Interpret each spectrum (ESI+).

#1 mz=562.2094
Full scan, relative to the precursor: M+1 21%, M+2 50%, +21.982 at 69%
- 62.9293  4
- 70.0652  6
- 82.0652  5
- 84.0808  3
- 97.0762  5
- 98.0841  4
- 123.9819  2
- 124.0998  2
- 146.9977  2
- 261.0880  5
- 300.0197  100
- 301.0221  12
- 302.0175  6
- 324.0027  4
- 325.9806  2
Fragments with one fitting formula: 82.0652 C5H8N+, 70.0652 C4H8N+. Retention 10.1 min. CE 53.

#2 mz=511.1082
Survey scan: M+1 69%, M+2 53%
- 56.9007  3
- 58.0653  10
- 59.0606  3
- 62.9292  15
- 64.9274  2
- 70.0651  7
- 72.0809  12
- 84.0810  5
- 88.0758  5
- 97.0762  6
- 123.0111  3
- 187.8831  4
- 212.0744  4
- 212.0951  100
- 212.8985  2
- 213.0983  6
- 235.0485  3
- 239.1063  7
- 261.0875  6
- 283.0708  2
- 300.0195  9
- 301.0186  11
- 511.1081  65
Fragments with one fitting formula: 97.0762 C5H9N2+, 72.0809 C4H10N+, 70.0651 C4H8N+, 58.0653 C3H8N+. Retention 10.1 min. CE 53.

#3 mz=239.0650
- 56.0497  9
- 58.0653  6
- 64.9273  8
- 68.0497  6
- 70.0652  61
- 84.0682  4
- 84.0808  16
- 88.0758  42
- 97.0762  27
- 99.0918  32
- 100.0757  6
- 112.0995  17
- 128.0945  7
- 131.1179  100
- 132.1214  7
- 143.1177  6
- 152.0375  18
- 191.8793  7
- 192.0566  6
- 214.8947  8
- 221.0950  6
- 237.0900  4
Fragments with one fitting formula: 100.0757 C5H10NO+, 99.0918 C5H11N2+, 97.0762 C5H9N2+, 88.0758 C4H10NO+, 84.0808 C5H10N+, 70.0652 C4H8N+, 68.0497 C4H6N+, 58.0653 C3H8N+, 56.0497 C3H6N+. Possible markers: 84.0808 (lysine or pipecolate immonium), 70.0652 (proline immonium). The spectrum may be mixed. Retention 10.2 min. CE 53.

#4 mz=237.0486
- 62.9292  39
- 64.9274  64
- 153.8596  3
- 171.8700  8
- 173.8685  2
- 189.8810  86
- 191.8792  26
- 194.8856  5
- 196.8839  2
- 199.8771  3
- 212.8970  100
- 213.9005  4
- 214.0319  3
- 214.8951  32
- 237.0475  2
Likely inorganic or metal-containing ion. The spectrum may be mixed. Retention 10.2 min. CE 53.

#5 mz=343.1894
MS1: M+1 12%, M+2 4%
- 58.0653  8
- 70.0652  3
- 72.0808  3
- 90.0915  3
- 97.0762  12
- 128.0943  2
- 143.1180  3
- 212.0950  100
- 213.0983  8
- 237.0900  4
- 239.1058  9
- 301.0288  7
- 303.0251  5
Tentative formulas, best first: C15H28N4O3P+ 0.20. Fragments with one fitting formula: 97.0762 C5H9N2+, 58.0653 C3H8N+. Retention 10.2 min. CE 53.

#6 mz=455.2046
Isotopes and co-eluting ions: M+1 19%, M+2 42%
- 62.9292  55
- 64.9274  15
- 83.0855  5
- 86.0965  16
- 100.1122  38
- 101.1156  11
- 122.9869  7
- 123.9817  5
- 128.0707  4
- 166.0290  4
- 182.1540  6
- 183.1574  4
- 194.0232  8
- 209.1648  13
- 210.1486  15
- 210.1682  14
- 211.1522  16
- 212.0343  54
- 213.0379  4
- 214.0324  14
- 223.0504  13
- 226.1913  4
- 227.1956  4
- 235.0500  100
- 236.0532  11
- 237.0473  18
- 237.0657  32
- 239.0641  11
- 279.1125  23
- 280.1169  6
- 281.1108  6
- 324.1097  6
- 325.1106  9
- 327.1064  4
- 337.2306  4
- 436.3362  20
Fragments with one fitting formula: 100.1122 C6H14N+, 86.0965 C5H12N+. Possible markers: 86.0965 (leucine or isoleucine immonium). Retention 10.2 min. CE 53.

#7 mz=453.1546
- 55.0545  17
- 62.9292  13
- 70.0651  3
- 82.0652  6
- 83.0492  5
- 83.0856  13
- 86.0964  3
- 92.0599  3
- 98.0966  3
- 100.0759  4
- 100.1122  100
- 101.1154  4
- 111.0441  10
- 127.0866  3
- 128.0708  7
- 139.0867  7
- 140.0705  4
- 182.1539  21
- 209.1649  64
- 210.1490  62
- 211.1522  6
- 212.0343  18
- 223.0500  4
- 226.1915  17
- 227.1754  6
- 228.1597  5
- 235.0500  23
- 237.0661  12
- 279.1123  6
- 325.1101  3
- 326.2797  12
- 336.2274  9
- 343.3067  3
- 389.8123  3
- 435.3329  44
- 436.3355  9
Fragments with one fitting formula: 139.0867 C7H11N2O+, 128.0708 C6H10NO2+, 111.0441 C6H7O2+, 100.1122 C6H14N+, 83.0856 C6H11+, 82.0652 C5H8N+, 55.0545 C4H7+. The spectrum may be mixed. Retention 10.2 min. CE 53.

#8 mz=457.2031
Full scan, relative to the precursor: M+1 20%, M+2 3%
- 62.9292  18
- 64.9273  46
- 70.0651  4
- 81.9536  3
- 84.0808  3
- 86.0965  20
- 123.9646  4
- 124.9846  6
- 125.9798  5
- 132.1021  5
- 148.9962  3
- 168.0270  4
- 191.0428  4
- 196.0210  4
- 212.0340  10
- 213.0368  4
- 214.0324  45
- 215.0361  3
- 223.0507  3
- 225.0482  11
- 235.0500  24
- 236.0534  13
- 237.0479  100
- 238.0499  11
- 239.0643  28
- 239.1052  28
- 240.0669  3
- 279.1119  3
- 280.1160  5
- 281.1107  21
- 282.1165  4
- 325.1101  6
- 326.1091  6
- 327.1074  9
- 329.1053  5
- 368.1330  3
Fragments with one fitting formula: 132.1021 C6H14NO2+, 86.0965 C5H12N+. Possible markers: 86.0965 (leucine or isoleucine immonium). Retention 10.2 min. CE 53.

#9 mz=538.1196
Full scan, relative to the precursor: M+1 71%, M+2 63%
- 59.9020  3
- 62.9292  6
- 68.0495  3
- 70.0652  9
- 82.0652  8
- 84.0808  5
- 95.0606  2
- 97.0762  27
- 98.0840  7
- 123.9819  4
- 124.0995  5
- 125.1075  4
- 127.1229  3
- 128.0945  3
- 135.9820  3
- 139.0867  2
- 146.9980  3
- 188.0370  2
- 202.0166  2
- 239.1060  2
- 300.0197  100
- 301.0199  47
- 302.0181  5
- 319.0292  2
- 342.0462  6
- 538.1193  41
Fragments with one fitting formula: 97.0762 C5H9N2+, 82.0652 C5H8N+, 70.0652 C4H8N+. Retention 10.2 min. CE 53.

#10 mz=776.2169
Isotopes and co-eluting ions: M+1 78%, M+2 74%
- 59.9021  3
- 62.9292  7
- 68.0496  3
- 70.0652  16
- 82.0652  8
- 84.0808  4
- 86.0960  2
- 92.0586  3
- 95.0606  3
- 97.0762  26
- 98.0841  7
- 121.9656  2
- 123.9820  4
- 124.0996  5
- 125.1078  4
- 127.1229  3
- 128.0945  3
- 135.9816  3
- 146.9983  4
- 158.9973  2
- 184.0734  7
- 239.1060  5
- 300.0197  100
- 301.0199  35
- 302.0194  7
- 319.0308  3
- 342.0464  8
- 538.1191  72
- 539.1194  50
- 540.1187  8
Fragments with one fitting formula: 97.0762 C5H9N2+, 82.0652 C5H8N+, 70.0652 C4H8N+. Possible markers: 70.0652 (proline immonium). Retention 10.2 min. CE 53.

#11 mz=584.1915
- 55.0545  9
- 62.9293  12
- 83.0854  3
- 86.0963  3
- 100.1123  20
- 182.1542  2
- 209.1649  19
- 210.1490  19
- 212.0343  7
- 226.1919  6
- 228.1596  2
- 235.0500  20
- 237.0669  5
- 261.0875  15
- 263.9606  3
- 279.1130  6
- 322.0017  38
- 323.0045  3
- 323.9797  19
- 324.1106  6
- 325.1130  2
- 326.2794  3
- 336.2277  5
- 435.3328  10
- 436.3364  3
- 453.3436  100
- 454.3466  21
Fragments with one fitting formula: 100.1123 C6H14N+, 55.0545 C4H7+. The spectrum may be mixed. Retention 10.2 min. CE 53.

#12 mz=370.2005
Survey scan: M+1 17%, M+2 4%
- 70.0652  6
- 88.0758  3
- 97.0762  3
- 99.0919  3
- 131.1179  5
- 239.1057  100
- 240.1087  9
Tentative formulas, best first: C16H29N5O3P+ 0.22. Fragments with one fitting formula: 131.1179 C6H15N2O+, 70.0652 C4H8N+. Retention 10.2 min. CE 53.

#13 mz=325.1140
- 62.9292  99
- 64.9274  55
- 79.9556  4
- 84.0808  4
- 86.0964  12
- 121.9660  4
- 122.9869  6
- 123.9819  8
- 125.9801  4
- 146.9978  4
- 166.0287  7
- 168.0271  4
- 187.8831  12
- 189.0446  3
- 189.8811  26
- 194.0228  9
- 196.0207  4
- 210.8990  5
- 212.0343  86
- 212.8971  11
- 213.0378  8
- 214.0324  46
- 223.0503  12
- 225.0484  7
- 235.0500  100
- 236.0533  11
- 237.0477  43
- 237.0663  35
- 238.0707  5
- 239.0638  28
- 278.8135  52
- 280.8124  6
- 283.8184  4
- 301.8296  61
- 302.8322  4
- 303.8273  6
Likely metal adduct ion. The spectrum may be mixed. Retention 10.2 min. CE 53.

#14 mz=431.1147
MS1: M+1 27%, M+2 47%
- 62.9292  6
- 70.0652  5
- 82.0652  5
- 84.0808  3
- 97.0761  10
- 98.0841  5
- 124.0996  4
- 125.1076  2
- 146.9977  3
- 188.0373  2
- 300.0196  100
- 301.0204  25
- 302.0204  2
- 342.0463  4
Fragments with one fitting formula: 97.0761 C5H9N2+, 82.0652 C5H8N+, 70.0652 C4H8N+. Retention 10.3 min. CE 53.

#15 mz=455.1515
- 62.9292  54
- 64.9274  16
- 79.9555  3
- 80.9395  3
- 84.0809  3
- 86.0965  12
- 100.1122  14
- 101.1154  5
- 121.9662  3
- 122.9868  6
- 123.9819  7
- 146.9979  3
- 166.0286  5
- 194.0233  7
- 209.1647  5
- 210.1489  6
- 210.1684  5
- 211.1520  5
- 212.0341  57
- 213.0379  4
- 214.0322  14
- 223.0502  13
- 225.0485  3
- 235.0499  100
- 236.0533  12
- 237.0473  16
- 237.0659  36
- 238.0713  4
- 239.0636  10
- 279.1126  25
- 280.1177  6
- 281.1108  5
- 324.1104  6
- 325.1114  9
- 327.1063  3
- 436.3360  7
Fragments with one fitting formula: 100.1122 C6H14N+, 86.0965 C5H12N+. The spectrum may be mixed. Retention 10.3 min. CE 53.

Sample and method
Mass spectrometer: Thermo Q Exactive Orbitrap
Study design: Ovarian cancer cell lines OVCAR-5 and CaOV3 and their carboplatin-resistant derivatives were compared by untargeted metabolomics to find features of chemoresistance. Media-only controls, extraction blanks and pooled QCs were also run.
Method: MS/MS positive mode
Run type: pooled QC
This injection: chromatography: HILIC; SeQuant ZIC-pHILIC (150 x 4.2 mm, 5 um); material: Cultured cells
Study: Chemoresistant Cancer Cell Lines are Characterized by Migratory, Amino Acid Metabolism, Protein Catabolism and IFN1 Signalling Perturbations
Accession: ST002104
